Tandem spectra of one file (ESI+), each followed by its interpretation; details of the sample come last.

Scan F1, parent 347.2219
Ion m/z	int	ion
67.0549	6	C5H7+
95.0854	6	C7H11+
271.1700	14	C18H23O2+ (loss of C3H8O2)
329.2109	57	C21H29O3+ (loss of H2O)
347.2215	100	precursor
Best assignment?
Ion C21H31O4+, likely [M+H]+ of C21H30O4; structure open. Estimated probability 0.72. Eluted at 942 s.

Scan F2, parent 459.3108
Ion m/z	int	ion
55.0547	8	C4H7+
81.0700	10	C6H9+
149.9171	5
172.1863	4
301.1805	10	C19H25O3+
395.2953	6	C27H39O2+ (loss of CH2O2 + H2O)
405.2867	7
423.2894	27	C28H39O3+ (loss of 2 H2O)
441.2994	47
459.3138	100	precursor
Which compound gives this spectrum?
The ion is C28H43O5+. Class: Steroids and steroid derivatives. Estimated probability 0.98. Eluted at 1022 s.

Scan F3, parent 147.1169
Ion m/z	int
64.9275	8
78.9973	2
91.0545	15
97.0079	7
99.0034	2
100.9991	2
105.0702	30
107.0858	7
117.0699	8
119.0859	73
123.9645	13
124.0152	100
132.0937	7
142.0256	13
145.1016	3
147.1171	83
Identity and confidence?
The ion is C11H15+. May be an in-source fragment. Eluted at 1029 s.

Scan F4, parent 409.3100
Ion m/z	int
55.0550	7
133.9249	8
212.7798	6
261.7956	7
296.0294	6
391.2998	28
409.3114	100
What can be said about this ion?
Neutral losses: H2O to 391.2998. Candidate ion formulas, none certain: C28H41O2+, score 0.87. Assuming C28H41O2+: assigned ions: 391.2998 C28H39O+, 55.0550 C4H7+. Eluted at 1089 s.

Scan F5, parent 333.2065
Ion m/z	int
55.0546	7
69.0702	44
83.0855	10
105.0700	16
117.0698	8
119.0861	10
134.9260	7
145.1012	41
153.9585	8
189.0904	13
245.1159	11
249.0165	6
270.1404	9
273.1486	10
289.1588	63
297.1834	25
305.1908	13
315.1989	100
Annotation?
Ion formula probably C20H29O4+. Eluted at 1090 s.

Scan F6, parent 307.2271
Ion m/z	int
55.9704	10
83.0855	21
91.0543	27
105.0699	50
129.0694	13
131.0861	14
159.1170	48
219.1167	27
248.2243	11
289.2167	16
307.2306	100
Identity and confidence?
Neutral losses: H2O to 289.2167. By mass alone: 159.1170 C12H15+, 131.0861 C10H11+, 105.0699 C8H9+, 91.0543 C7H7+, 83.0855 C6H11+. Eluted at 1092 s.

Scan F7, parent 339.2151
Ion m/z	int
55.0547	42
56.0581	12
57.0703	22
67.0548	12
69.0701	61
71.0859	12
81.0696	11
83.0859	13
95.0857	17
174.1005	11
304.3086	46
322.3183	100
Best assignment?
By mass alone: 95.0857 C7H11+, 83.0859 C6H11+, 81.0696 C6H9+, 71.0859 C5H11+, 69.0701 C5H9+, 67.0548 C5H7+, 57.0703 C4H9+, 55.0547 C4H7+. Eluted at 1110 s.

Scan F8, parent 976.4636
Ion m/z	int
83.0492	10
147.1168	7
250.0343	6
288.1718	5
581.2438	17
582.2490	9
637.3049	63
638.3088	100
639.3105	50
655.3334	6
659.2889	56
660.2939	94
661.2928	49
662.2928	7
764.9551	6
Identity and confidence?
By mass alone: 147.1168 C11H15+, 83.0492 C5H7O+. Eluted at 1174 s.

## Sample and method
Source: Camellia sinensis
MS platform: Thermo Q-Exactive Focus
Run details: material: dark tea leaves
Project: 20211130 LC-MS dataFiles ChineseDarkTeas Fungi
Keywords: Chinese dark teas, fungi
MassIVE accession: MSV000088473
